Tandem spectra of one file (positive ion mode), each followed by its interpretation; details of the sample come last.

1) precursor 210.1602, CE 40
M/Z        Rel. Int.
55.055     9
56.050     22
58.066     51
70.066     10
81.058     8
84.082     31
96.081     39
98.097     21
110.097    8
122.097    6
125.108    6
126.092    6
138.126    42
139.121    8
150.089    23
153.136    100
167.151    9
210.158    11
Ion formula C11H20N3O+; adduct and structure open. This ion alone may not settle the call. The spectrum may be mixed. It comes off at 4.2 min.

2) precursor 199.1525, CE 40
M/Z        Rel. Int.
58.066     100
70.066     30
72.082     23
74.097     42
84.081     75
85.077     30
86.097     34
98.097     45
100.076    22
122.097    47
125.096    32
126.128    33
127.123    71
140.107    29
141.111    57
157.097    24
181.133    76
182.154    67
Ion formula C11H20NO2+; adduct and structure open. The selected precursor is its M+1 isotope peak. Confidence 0.94. The spectrum may be mixed. It comes off at 4.5 min.

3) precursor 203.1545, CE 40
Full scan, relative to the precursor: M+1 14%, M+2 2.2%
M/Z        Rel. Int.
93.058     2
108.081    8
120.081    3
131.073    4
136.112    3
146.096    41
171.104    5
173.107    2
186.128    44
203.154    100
Ion formula C13H19N2+; adduct and structure open. Confidence 0.96. It comes off at 5.1 min.
Peaks:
  203.154: C13H19N2+ precursor
  146.096: C10H12N+
  136.112: C9H14N+
  108.081: C7H10N+

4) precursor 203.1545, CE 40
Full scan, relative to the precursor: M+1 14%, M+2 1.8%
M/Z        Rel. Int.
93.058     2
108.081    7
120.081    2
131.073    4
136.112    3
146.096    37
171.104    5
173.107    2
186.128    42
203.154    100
Ion formula C13H19N2+; adduct and structure open. Confidence 0.96. It comes off at 5.7 min.
Peaks:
  203.154: C13H19N2+ precursor
  173.107: C11H13N2+
  171.104: C12H13N+•
  146.096: C10H12N+
  136.112: C9H14N+
  108.081: C7H10N+

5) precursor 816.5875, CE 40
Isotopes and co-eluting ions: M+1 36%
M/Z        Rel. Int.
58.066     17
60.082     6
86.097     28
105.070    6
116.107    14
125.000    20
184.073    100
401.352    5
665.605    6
C48H83NO7P+; most likely C48H82NO7P as [M+H]+. No structure assigned. Class: Glycerophospholipids. Confidence 0.70. It comes off at 5.8 min.
Peaks:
  184.073: C5H15NO4P+
  125.000: C2H6O4P+
  116.107: C6H14NO+
  105.070: C8H9+
  86.097: C5H12N+
  60.082: C3H10N+
  58.066: C3H8N+

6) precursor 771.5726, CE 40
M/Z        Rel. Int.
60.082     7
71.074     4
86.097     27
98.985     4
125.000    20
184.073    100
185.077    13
Tentative composition C43H81NO8P+. It comes off at 5.9 min.

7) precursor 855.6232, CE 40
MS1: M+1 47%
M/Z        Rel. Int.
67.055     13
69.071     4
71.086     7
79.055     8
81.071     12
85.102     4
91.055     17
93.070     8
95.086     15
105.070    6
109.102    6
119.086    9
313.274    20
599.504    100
Small ions: 119.086 C9H11+, 109.102 C8H13+, 105.070 C8H9+, 95.086 C7H11+, 93.070 C7H9+, 91.055 C7H7+, 81.071 C6H9+, 79.055 C6H7+, 71.086 C5H11+, 67.055 C5H7+. It comes off at 6.8 min.

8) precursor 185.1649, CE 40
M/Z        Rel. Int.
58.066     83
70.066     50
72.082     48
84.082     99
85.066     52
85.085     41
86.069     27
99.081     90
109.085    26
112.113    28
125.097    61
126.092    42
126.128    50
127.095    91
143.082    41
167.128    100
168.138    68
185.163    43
Ion formula C10H21N2O+; adduct and structure open. Confidence 0.92. The spectrum may be mixed. It comes off at 6.8 min.
Peaks:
  168.138: C10H18NO+
  126.128: C8H16N+
  126.092: C7H12NO+
  125.097: C8H13O+
  112.113: C7H14N+
  99.081: C6H11O+
  85.066: C5H9O+
  84.082: C5H10N+
  72.082: C4H10N+
  70.066: C4H8N+
  58.066: C3H8N+

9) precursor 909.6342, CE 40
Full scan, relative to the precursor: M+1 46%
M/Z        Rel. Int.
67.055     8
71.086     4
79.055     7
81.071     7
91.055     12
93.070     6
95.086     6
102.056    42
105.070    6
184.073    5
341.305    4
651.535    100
Small ions: 105.070 C8H9+, 102.056 C4H8NO2+, 95.086 C7H11+, 93.070 C7H9+, 91.055 C7H7+, 81.071 C6H9+, 79.055 C6H7+, 67.055 C5H7+. It comes off at 6.8 min.

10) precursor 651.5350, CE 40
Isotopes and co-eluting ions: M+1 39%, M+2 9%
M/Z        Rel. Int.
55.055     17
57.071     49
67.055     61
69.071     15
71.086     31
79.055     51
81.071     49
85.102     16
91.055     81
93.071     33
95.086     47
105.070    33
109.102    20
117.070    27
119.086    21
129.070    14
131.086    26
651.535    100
Tentative composition C43H71O4+. It comes off at 8.2 min.
Peaks:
  651.535: C43H71O4+ precursor
  131.086: C10H11+
  129.070: C10H9+
  119.086: C9H11+
  117.070: C9H9+
  109.102: C8H13+
  105.070: C8H9+
  95.086: C7H11+
  93.071: C7H9+
  91.055: C7H7+
  85.102: C6H13+
  81.071: C6H9+
  79.055: C6H7+
  71.086: C5H11+
  69.071: C5H9+
  67.055: C5H7+
  57.071: C4H9+
  55.055: C4H7+

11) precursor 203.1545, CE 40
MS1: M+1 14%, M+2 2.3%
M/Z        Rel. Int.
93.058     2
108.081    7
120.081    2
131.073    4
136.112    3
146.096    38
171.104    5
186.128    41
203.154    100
Ion formula C13H19N2+; adduct and structure open. Confidence 0.96. It comes off at 9.7 min.
Peaks:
  203.154: C13H19N2+ precursor
  146.096: C10H12N+
  136.112: C9H14N+
  131.073: C9H9N+•
  108.081: C7H10N+

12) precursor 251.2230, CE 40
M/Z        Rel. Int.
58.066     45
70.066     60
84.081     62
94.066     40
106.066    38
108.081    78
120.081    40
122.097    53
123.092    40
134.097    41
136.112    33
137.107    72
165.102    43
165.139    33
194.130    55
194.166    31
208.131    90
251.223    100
Tentative composition C14H27N4+. This ion alone may not settle the call. Confidence 0.79. The spectrum may be mixed. It comes off at 9.7 min.
Peaks:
  251.223: C14H27N4+ precursor
  194.166: C11H20N3+
  165.139: C10H17N2+
  137.107: C8H13N2+
  136.112: C9H14N+
  123.092: C7H11N2+
  108.081: C7H10N+
  106.066: C7H8N+
  94.066: C6H8N+
  84.081: C5H10N+
  70.066: C4H8N+
  58.066: C3H8N+

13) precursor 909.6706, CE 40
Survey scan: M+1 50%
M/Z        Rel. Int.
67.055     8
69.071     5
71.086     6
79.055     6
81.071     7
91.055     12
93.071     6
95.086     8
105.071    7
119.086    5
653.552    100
Small ions: 105.071 C8H9+, 95.086 C7H11+, 93.071 C7H9+, 91.055 C7H7+, 81.071 C6H9+, 79.055 C6H7+, 71.086 C5H11+, 67.055 C5H7+. It comes off at 9.9 min.

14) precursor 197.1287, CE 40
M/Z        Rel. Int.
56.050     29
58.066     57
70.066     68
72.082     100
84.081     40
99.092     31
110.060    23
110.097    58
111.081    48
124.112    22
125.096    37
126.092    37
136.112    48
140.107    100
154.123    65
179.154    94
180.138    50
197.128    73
C10H17N2O2+; most likely C10H16N2O2 as [M+H]+. No structure assigned. Confidence 0.82. The spectrum may be mixed. It comes off at 12.9 min.
Peaks:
  197.128: C10H17N2O2+ precursor
  154.123: C9H16NO+
  140.107: C8H14NO+
  136.112: C9H14N+
  126.092: C7H12NO+
  125.096: C8H13O+
  124.112: C8H14N+
  111.081: C7H11O+
  110.097: C7H12N+
  110.060: C6H8NO+
  99.092: C5H11N2+
  84.081: C5H10N+
  72.082: C4H10N+
  70.066: C4H8N+
  58.066: C3H8N+
  56.050: C3H6N+

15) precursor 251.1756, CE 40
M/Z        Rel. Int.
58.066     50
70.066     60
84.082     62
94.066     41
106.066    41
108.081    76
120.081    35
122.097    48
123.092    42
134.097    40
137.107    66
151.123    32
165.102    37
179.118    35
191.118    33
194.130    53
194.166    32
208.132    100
Tentative composition C14H23N2O2+. This spectrum alone may not be enough to confirm it. Confidence 0.78. The spectrum may be mixed. It comes off at 13.2 min.
Peaks:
  151.123: C9H15N2+
  137.107: C8H13N2+
  123.092: C7H11N2+
  108.081: C7H10N+
  106.066: C7H8N+
  94.066: C6H8N+
  84.082: C5H10N+
  70.066: C4H8N+
  58.066: C3H8N+

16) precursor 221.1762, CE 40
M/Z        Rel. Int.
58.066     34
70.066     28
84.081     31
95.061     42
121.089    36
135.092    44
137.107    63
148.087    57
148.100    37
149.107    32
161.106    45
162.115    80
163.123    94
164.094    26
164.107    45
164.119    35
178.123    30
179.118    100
Ion formula C12H21N4+; adduct and structure open. This ion alone may not settle the call. Confidence 0.97. The spectrum may be mixed. It comes off at 13.4 min.
Peaks:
  178.123: C9H14N4+•
  164.119: C9H14N3+
  164.107: C8H12N4+•
  163.123: C10H15N2+
  162.115: C10H14N2+•
  149.107: C9H13N2+
  148.100: C9H12N2+•
  148.087: C8H10N3+
  137.107: C8H13N2+
  121.089: C8H11N+•
  95.061: C5H7N2+
  84.081: C5H10N+
  70.066: C4H8N+
  58.066: C3H8N+

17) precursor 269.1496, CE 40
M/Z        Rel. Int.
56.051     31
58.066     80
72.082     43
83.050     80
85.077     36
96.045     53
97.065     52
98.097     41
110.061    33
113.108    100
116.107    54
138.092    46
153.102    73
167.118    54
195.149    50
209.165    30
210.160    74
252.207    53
Neutral losses: C2H2O3 to 195.149. Small ions: 116.107 C6H14NO+, 113.108 C6H13N2+, 110.061 C6H8NO+, 98.097 C6H12N+, 97.065 C6H9O+, 96.045 C5H6NO+, 85.077 C4H9N2+, 83.050 C5H7O+, 72.082 C4H10N+. The spectrum may be mixed. It comes off at 15.3 min.

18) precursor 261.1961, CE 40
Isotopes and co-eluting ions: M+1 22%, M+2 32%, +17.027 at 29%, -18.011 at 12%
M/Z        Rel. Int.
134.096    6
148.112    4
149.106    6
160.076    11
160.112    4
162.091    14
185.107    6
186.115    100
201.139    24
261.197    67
Tentative composition C16H25N2O+. This ion alone may not settle the call. Confidence 0.89. It comes off at 15.4 min.
Peaks:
  261.197: C16H25N2O+ precursor
  186.115: C12H14N2+•
  162.091: C10H12NO+
  160.076: C10H10NO+
  148.112: C10H14N+

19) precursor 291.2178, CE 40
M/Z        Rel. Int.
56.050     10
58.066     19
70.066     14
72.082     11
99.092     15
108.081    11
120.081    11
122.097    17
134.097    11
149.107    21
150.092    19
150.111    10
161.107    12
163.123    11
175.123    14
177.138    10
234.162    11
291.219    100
Small ions: 108.081 C7H10N+, 99.092 C5H11N2+, 72.082 C4H10N+, 70.066 C4H8N+. The spectrum may be mixed. It comes off at 15.7 min.

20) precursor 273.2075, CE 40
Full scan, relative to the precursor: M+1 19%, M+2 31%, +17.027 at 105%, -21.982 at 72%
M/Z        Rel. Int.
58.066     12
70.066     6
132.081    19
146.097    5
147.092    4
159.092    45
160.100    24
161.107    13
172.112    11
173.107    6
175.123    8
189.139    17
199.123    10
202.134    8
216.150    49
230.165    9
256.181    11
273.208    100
Neutral losses: NH3 to 256.181. Small ions: 146.097 C10H12N+, 132.081 C9H10N+, 70.066 C4H8N+. It comes off at 16.1 min.

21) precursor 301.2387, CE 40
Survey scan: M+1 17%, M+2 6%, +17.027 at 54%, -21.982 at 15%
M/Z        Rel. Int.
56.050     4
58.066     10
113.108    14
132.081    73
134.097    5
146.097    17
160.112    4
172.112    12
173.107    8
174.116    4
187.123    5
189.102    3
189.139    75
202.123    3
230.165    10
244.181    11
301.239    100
Small ions: 146.097 C10H12N+, 132.081 C9H10N+, 113.108 C6H13N2+. It comes off at 16.2 min.

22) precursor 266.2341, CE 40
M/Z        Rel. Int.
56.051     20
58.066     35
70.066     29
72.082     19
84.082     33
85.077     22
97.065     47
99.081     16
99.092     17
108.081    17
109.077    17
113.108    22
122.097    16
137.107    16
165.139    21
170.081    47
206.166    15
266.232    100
Small ions: 165.139 C10H17N2+, 113.108 C6H13N2+, 109.077 C6H9N2+, 99.092 C5H11N2+, 85.077 C4H9N2+. The spectrum may be mixed. It comes off at 16.4 min.

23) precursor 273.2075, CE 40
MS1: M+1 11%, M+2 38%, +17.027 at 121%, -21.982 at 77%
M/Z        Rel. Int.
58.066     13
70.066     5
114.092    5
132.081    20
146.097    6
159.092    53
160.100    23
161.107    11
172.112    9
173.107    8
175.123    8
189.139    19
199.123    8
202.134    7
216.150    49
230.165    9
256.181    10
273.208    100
Neutral losses: NH3 to 256.181. Small ions: 146.097 C10H12N+, 132.081 C9H10N+, 70.066 C4H8N+. It comes off at 17.0 min.

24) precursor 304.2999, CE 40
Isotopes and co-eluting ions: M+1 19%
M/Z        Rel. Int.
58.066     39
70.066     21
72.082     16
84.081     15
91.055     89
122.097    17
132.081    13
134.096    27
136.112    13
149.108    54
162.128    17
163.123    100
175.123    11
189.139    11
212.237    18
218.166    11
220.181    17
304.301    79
Tentative composition C21H38N+. Confidence 0.56. It comes off at 19.4 min.
Peaks:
  304.301: C21H38N+ precursor
  162.128: C11H16N+
  136.112: C9H14N+
  91.055: C7H7+
  84.081: C5H10N+
  72.082: C4H10N+
  70.066: C4H8N+
  58.066: C3H8N+

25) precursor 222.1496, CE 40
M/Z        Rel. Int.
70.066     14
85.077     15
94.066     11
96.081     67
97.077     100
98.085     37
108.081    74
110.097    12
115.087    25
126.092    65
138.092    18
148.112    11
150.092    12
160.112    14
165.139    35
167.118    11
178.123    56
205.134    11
Tentative composition C13H20NO2+. This spectrum alone may not be enough to confirm it. Confidence 0.68. The spectrum may be mixed. It comes off at 19.8 min.
Peaks:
  178.123: C11H16NO+
  160.112: C11H14N+
  150.092: C9H12NO+
  148.112: C10H14N+
  138.092: C8H12NO+
  126.092: C7H12NO+
  110.097: C7H12N+
  108.081: C7H10N+
  96.081: C6H10N+
  94.066: C6H8N+
  70.066: C4H8N+

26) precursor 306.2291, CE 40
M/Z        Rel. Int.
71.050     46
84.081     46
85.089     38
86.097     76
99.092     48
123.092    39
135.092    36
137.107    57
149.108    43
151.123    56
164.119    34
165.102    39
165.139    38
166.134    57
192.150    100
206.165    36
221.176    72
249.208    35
Small ions: 165.139 C10H17N2+, 164.119 C9H14N3+, 149.108 C9H13N2+, 123.092 C7H11N2+, 99.092 C5H11N2+, 86.097 C5H12N+, 84.081 C5H10N+, 71.050 C4H7O+. The spectrum may be mixed. It comes off at 19.8 min.

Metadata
Sample origin: Mus musculus
Acquired on: Thermo Q Exactive Plus Orbitrap
Study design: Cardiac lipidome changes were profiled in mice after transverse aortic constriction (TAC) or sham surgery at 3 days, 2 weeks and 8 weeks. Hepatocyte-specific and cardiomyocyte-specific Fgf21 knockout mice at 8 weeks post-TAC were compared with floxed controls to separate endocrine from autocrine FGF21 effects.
This injection: method: positive ion mode, reversed phase C18; genotype: Fgf21 floxed control (wild type); treatment: transverse aortic constriction; time: 8 weeks post-surgery; material: heart
Study: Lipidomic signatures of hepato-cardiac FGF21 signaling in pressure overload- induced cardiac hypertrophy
